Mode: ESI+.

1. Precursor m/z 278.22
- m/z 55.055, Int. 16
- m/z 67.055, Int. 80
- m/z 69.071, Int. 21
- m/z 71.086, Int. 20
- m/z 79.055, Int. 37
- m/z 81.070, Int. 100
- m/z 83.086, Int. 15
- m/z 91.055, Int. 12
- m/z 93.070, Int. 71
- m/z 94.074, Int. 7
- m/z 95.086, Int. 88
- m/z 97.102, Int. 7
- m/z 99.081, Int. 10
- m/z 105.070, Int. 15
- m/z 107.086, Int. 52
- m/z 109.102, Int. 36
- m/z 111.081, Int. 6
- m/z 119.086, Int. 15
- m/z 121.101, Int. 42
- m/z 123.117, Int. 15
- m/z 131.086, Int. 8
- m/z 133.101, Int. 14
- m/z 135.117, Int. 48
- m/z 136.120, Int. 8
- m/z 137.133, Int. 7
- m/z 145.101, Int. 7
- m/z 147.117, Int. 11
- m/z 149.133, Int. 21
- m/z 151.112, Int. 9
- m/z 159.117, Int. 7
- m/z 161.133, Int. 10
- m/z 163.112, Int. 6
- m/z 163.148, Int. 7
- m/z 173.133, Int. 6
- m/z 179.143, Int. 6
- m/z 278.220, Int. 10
Best ion formula, uncertain: C18H29O2+. The selected precursor is its M+1 isotope peak. Confidence 0.89. Eluted at 351 s.

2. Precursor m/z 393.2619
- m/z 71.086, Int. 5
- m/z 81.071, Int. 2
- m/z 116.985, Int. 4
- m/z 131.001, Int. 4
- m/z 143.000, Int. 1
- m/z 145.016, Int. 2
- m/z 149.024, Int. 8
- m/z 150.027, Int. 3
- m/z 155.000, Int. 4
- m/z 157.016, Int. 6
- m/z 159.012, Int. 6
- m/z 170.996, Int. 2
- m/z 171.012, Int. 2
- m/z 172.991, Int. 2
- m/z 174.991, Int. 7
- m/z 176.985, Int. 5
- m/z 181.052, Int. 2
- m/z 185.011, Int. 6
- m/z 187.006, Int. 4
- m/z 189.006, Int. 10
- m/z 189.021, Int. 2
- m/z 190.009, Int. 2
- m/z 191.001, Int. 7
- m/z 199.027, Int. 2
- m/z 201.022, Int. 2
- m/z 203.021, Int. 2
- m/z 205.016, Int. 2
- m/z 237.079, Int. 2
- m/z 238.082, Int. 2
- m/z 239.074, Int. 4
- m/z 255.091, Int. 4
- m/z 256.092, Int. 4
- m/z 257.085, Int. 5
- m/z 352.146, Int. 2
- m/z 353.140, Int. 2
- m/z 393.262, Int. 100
Fragments with one fitting formula: 81.071 C6H9+, 71.086 C5H11+. No formula scored well. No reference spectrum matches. Eluted at 352 s.

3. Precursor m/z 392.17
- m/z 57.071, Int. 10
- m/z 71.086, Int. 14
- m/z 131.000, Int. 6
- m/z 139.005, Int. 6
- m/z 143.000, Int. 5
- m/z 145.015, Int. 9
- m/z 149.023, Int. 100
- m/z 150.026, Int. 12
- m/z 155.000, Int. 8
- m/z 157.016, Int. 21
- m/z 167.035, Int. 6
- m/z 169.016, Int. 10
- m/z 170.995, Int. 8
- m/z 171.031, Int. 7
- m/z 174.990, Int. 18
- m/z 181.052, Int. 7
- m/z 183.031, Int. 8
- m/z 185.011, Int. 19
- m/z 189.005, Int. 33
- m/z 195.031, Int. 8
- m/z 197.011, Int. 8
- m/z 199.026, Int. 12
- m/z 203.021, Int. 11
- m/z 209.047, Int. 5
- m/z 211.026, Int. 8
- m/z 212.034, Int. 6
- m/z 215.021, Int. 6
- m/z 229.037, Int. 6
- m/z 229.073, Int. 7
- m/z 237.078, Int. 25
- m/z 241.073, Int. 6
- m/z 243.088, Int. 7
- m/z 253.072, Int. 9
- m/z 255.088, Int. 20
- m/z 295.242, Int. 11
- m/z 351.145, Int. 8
Reads as metal adduct ion. Confidence 0.77. Eluted at 353 s.

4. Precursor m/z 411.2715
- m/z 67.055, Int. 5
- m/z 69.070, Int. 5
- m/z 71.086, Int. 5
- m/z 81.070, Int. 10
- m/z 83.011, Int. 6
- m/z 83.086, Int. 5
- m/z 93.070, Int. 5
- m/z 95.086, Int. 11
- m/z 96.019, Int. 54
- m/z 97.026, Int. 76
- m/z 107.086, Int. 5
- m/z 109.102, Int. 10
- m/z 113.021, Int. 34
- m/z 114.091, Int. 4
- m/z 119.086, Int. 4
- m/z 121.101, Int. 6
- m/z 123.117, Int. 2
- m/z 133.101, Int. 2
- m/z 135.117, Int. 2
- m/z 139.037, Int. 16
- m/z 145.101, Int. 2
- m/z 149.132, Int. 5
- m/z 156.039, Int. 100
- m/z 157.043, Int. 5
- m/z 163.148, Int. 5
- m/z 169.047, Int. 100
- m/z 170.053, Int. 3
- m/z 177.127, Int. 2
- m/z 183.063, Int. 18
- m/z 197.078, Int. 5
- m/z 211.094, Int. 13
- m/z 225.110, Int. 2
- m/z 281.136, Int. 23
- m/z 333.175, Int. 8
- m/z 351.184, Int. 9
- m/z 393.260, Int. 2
Fragments with one fitting formula: 163.148 C12H19+, 149.132 C11H17+, 109.102 C8H13+, 107.086 C8H11+, 95.086 C7H11+, 93.070 C7H9+, 81.070 C6H9+. No formula scored well. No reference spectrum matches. Eluted at 353 s.

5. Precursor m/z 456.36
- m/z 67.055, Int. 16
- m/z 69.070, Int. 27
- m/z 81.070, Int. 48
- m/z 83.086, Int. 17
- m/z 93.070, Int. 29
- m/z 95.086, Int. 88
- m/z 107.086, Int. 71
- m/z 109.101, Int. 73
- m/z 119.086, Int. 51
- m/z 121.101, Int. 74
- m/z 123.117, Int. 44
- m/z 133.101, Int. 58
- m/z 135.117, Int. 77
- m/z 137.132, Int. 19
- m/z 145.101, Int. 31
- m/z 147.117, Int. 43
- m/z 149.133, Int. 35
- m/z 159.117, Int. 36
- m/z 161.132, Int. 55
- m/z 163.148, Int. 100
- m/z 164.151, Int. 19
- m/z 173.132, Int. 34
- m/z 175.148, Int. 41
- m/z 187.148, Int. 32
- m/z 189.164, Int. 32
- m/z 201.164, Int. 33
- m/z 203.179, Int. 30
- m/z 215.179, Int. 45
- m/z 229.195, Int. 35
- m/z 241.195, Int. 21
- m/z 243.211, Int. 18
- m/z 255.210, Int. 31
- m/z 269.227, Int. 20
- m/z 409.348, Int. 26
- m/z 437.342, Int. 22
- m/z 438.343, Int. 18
Fragments with one fitting formula: 173.132 C13H17+, 163.148 C12H19+, 161.132 C12H17+, 149.133 C11H17+, 137.132 C10H17+, 123.117 C9H15+, 119.086 C9H11+, 109.101 C8H13+, 107.086 C8H11+, 95.086 C7H11+, 93.070 C7H9+, 83.086 C6H11+, 81.070 C6H9+, 69.070 C5H9+, 67.055 C5H7+. No formula scored well. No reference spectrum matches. Eluted at 353 s.

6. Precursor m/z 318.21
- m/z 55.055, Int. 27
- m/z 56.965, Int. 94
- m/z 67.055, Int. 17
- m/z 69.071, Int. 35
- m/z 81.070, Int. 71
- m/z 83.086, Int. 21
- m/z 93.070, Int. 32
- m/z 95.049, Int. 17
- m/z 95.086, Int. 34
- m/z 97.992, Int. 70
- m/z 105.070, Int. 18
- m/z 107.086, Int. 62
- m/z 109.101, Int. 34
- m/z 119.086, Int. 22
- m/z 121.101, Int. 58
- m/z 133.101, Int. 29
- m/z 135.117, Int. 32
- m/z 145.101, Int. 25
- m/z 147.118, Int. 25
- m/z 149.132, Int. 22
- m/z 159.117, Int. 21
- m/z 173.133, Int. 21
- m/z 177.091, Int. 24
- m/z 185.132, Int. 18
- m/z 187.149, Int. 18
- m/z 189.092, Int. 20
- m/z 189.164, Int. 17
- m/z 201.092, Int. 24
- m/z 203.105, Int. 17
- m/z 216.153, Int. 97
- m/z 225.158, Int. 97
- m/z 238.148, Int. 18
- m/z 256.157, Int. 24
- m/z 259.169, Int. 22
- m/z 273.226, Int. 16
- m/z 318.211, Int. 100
Fragments with one fitting formula: 109.101 C8H13+, 107.086 C8H11+, 105.070 C8H9+, 95.086 C7H11+, 95.049 C6H7O+, 93.070 C7H9+, 83.086 C6H11+, 81.070 C6H9+, 69.071 C5H9+, 67.055 C5H7+, 55.055 C4H7+. No formula scored well. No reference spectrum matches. Eluted at 355 s.

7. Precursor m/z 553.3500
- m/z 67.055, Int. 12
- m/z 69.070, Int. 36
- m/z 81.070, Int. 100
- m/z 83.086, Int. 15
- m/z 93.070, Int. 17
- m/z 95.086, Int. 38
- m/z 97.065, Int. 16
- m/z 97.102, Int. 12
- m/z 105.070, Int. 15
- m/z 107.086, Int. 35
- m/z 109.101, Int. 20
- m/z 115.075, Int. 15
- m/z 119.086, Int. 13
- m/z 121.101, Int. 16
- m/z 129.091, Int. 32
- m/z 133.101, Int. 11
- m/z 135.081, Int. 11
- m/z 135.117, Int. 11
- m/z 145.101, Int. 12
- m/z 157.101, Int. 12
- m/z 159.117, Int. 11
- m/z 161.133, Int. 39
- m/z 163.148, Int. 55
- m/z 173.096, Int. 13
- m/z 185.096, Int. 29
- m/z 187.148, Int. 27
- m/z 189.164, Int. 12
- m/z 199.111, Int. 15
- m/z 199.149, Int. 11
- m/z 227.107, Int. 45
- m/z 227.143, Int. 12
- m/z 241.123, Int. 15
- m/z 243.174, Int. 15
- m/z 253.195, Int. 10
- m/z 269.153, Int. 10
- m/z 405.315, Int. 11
Fragments with one fitting formula: 163.148 C12H19+, 161.133 C12H17+, 157.101 C12H13+, 135.081 C9H11O+, 129.091 C7H13O2+, 119.086 C9H11+, 115.075 C6H11O2+, 109.101 C8H13+, 107.086 C8H11+, 105.070 C8H9+, 97.102 C7H13+, 97.065 C6H9O+, 95.086 C7H11+, 93.070 C7H9+, 83.086 C6H11+, 81.070 C6H9+, 69.070 C5H9+, 67.055 C5H7+. No formula scored well. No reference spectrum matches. Eluted at 357 s.

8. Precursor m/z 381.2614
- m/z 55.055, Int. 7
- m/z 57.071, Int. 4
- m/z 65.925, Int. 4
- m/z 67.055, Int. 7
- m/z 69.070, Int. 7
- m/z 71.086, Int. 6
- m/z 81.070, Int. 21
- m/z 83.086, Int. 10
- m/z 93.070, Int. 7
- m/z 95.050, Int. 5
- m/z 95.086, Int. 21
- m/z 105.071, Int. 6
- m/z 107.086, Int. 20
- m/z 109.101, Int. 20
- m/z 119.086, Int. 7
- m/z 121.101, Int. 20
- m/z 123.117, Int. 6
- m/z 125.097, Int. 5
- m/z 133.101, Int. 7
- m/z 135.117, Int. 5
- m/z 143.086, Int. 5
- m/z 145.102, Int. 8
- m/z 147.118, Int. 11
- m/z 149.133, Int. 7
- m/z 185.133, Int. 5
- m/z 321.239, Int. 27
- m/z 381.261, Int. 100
Fragments with one fitting formula: 149.133 C11H17+, 143.086 C11H11+, 125.097 C8H13O+, 123.117 C9H15+, 119.086 C9H11+, 109.101 C8H13+, 107.086 C8H11+, 105.071 C8H9+, 95.086 C7H11+, 95.050 C6H7O+, 93.070 C7H9+, 83.086 C6H11+, 81.070 C6H9+, 71.086 C5H11+, 69.070 C5H9+, 67.055 C5H7+, 55.055 C4H7+. No formula scored well. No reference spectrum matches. Eluted at 359 s.

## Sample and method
Sample origin: Euphorbiaceae
MS platform: Q-Exactive Plus
Preparation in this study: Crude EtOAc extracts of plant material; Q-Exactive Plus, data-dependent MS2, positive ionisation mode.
Method: Q-Exactive Plus, ddMS2, positive mode
Material: plant crude extract
Setting: New Caledonia
Extract: ethyl acetate
Data set: New Caledonian Euphorbiaceae part1
MassIVE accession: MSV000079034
